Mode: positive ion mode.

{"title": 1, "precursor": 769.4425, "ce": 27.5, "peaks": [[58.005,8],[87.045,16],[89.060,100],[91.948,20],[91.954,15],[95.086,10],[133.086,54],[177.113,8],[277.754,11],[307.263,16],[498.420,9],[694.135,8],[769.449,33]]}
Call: By mass alone: 95.086 C7H11+, 89.060 C4H9O2+, 87.045 C4H7O2+. Often a marker: 89.060 (polyethylene glycol unit); isomers are possible. Elutes at 1.8 min.

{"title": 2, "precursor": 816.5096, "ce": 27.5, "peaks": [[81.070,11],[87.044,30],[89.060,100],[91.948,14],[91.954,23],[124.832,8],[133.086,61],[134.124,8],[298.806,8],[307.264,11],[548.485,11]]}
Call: By mass alone: 89.060 C4H9O2+, 87.044 C4H7O2+, 81.070 C6H9+. Often a marker: 89.060 (polyethylene glycol unit); isomers are possible. Elutes at 1.8 min.

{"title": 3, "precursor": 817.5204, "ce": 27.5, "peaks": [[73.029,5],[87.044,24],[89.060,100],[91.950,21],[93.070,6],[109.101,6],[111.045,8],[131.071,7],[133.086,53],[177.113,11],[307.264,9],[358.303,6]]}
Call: By mass alone: 93.070 C7H9+, 89.060 C4H9O2+, 87.044 C4H7O2+. Often a marker: 89.060 (polyethylene glycol unit); isomers are possible. The spectrum may be mixed. Elutes at 1.8 min.

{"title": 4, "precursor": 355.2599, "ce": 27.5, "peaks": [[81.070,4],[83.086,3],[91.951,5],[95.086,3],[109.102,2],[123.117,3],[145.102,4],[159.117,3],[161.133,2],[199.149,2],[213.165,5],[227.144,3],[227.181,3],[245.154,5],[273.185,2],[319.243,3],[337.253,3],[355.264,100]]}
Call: By mass alone: 145.102 C11H13+, 95.086 C7H11+, 81.070 C6H9+. Elutes at 1.9 min.

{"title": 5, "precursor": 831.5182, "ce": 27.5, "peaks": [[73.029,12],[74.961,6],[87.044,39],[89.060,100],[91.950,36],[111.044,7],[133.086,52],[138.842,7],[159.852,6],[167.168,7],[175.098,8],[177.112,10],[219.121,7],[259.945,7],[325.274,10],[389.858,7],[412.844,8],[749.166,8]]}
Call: By mass alone: 89.060 C4H9O2+, 87.044 C4H7O2+, 73.029 C3H5O2+. Often a marker: 89.060 (polyethylene glycol unit); isomers are possible. The spectrum may be mixed. Elutes at 1.9 min.

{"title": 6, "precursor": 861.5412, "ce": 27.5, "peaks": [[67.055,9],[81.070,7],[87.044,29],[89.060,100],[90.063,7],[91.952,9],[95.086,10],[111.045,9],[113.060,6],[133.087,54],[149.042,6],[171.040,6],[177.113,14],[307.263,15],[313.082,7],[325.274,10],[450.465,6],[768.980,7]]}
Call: By mass alone: 95.086 C7H11+, 89.060 C4H9O2+, 87.044 C4H7O2+. Often a marker: 89.060 (polyethylene glycol unit); isomers are possible. The spectrum may be mixed. Elutes at 2.0 min.

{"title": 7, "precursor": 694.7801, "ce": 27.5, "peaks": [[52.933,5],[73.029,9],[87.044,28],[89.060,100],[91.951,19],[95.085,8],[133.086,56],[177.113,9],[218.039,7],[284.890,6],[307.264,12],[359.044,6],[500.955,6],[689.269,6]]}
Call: By mass alone: 89.060 C4H9O2+, 87.044 C4H7O2+, 73.029 C3H5O2+. Often a marker: 89.060 (polyethylene glycol unit); isomers are possible. The spectrum may be mixed. Elutes at 2.0 min.

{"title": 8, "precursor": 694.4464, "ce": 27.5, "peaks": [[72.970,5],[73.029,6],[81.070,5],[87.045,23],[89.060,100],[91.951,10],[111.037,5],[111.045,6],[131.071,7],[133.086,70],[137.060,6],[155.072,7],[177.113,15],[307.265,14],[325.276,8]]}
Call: Candidate ion formulas, none certain: C38H65NO8P+, score 0.10. By mass alone: 89.060 C4H9O2+, 87.045 C4H7O2+, 73.029 C3H5O2+. Often a marker: 89.060 (polyethylene glycol unit); isomers are possible. The spectrum may be mixed. Elutes at 2.0 min.

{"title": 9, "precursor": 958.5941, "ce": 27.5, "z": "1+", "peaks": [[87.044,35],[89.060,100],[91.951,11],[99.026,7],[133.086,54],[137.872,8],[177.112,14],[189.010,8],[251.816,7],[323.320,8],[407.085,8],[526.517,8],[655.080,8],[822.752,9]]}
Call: By mass alone: 89.060 C4H9O2+, 87.044 C4H7O2+. Often a marker: 89.060 (polyethylene glycol unit); isomers are possible. Elutes at 2.0 min.

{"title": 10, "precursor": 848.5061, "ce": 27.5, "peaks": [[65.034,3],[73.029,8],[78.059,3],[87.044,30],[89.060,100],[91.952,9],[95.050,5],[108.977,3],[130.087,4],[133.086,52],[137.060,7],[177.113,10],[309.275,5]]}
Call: By mass alone: 89.060 C4H9O2+, 87.044 C4H7O2+, 73.029 C3H5O2+. Often a marker: 89.060 (polyethylene glycol unit); isomers are possible. The spectrum may be mixed. Elutes at 2.0 min.

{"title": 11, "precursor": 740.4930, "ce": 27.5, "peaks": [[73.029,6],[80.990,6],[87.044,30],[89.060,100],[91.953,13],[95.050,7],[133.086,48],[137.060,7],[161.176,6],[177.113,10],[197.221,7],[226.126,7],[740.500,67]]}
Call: By mass alone: 89.060 C4H9O2+, 87.044 C4H7O2+, 73.029 C3H5O2+. Often a marker: 89.060 (polyethylene glycol unit); isomers are possible. Elutes at 2.1 min.

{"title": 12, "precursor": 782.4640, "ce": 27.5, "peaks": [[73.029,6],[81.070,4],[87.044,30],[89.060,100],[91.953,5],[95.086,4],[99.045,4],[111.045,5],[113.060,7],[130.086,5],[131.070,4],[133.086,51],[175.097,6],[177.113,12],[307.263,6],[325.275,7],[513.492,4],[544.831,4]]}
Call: By mass alone: 89.060 C4H9O2+, 87.044 C4H7O2+, 73.029 C3H5O2+. Often a marker: 89.060 (polyethylene glycol unit); isomers are possible. The spectrum may be mixed. Elutes at 2.1 min.

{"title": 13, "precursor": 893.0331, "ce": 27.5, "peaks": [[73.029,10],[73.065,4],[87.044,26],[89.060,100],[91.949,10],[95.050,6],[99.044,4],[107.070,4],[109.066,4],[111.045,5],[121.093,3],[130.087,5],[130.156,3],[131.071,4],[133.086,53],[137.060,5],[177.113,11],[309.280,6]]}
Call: By mass alone: 89.060 C4H9O2+, 87.044 C4H7O2+, 73.029 C3H5O2+. Often a marker: 89.060 (polyethylene glycol unit); isomers are possible. The spectrum may be mixed. Elutes at 2.1 min.

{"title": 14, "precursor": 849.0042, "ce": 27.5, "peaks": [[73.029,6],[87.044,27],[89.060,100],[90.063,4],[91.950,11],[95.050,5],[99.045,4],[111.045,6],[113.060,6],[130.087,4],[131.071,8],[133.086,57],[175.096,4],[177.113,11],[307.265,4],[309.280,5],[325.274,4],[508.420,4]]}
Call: By mass alone: 89.060 C4H9O2+, 87.044 C4H7O2+, 73.029 C3H5O2+. Often a marker: 89.060 (polyethylene glycol unit); isomers are possible. The spectrum may be mixed. Elutes at 2.1 min.

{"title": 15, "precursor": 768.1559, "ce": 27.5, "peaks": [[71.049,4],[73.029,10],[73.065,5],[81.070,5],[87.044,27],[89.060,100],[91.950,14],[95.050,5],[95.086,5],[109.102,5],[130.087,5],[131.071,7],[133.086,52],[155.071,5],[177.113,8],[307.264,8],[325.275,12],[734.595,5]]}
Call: By mass alone: 89.060 C4H9O2+, 87.044 C4H7O2+, 73.029 C3H5O2+. Often a marker: 89.060 (polyethylene glycol unit); isomers are possible. The spectrum may be mixed. Elutes at 2.1 min.

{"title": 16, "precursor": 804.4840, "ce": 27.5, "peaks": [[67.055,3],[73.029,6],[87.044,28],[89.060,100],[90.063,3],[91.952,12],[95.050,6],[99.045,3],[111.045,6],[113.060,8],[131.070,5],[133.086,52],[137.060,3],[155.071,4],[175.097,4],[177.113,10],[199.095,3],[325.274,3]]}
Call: By mass alone: 89.060 C4H9O2+, 87.044 C4H7O2+, 73.029 C3H5O2+. Often a marker: 89.060 (polyethylene glycol unit); isomers are possible. The spectrum may be mixed. Elutes at 2.1 min.

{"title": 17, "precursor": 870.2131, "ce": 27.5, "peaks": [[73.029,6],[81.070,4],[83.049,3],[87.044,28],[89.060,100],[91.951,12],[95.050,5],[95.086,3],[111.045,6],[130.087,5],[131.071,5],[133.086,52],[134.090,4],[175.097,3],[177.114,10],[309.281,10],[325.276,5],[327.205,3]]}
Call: By mass alone: 89.060 C4H9O2+, 87.044 C4H7O2+, 73.029 C3H5O2+. Often a marker: 89.060 (polyethylene glycol unit); isomers are possible. The spectrum may be mixed. Elutes at 2.2 min.

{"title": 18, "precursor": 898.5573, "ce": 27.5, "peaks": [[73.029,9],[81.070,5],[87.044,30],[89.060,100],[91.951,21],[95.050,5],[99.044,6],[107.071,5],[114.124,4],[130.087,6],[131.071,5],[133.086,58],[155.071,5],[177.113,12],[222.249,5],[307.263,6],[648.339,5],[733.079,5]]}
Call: By mass alone: 89.060 C4H9O2+, 87.044 C4H7O2+, 73.029 C3H5O2+. Often a marker: 89.060 (polyethylene glycol unit); isomers are possible. The spectrum may be mixed. Elutes at 2.2 min.

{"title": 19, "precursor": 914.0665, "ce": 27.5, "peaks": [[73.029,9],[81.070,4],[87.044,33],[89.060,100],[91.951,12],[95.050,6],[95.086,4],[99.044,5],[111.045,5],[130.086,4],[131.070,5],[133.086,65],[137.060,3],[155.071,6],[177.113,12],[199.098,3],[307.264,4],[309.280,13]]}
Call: By mass alone: 89.060 C4H9O2+, 87.044 C4H7O2+, 73.029 C3H5O2+. Often a marker: 89.060 (polyethylene glycol unit); isomers are possible. The spectrum may be mixed. Elutes at 2.2 min.

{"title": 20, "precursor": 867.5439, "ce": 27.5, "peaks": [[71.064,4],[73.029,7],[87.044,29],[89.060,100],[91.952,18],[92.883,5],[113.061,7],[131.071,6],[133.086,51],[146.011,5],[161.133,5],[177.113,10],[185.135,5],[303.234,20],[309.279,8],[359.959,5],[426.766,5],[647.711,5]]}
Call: By mass alone: 113.061 C6H9O2+, 89.060 C4H9O2+, 87.044 C4H7O2+. Often a marker: 89.060 (polyethylene glycol unit); isomers are possible. The spectrum may be mixed. Elutes at 2.2 min.

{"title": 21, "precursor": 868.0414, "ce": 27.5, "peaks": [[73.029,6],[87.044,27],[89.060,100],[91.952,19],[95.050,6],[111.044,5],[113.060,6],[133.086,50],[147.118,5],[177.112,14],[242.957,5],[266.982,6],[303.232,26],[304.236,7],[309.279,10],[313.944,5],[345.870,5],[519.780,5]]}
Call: By mass alone: 89.060 C4H9O2+, 87.044 C4H7O2+, 73.029 C3H5O2+. Often a marker: 89.060 (polyethylene glycol unit); isomers are possible. The spectrum may be mixed. Elutes at 2.2 min.

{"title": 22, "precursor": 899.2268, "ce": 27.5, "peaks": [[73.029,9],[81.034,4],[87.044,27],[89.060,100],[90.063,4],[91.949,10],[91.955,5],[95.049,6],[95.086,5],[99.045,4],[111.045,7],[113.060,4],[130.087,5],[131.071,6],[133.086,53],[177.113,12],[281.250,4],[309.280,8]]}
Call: By mass alone: 89.060 C4H9O2+, 87.044 C4H7O2+, 73.029 C3H5O2+. Often a marker: 89.060 (polyethylene glycol unit); isomers are possible. The spectrum may be mixed. Elutes at 2.2 min.

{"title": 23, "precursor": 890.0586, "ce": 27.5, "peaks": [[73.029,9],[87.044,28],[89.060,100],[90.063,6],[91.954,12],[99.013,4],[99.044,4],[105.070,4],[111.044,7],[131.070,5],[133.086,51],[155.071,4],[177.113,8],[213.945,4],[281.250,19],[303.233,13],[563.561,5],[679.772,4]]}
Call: By mass alone: 89.060 C4H9O2+, 87.044 C4H7O2+, 73.029 C3H5O2+. Often a marker: 89.060 (polyethylene glycol unit); isomers are possible. The spectrum may be mixed. Elutes at 2.2 min.

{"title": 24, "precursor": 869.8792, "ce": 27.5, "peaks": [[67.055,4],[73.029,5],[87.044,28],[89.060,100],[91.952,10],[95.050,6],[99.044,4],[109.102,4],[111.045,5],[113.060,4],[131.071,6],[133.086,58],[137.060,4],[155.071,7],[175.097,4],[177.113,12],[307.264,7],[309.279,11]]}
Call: By mass alone: 89.060 C4H9O2+, 87.044 C4H7O2+, 73.029 C3H5O2+. Often a marker: 89.060 (polyethylene glycol unit); isomers are possible. The spectrum may be mixed. Elutes at 2.2 min.

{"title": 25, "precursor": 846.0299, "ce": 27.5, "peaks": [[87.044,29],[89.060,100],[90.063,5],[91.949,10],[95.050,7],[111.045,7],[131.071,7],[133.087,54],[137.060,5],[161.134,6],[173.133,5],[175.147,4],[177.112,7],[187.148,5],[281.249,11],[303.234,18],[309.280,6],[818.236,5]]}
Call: By mass alone: 161.134 C12H17+, 89.060 C4H9O2+, 87.044 C4H7O2+. Often a marker: 89.060 (polyethylene glycol unit); isomers are possible. The spectrum may be mixed. Elutes at 2.2 min.

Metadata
Organism: Mus musculus
Instrument: Thermo Q Exactive Orbitrap
Sample: material: blood plasma; medium: control diet; treatment: vehicle; sample source: Plasma; chromatography: Reversed phase; Thermo Acclaim C30 (150 x 2.1mm,3um)
Data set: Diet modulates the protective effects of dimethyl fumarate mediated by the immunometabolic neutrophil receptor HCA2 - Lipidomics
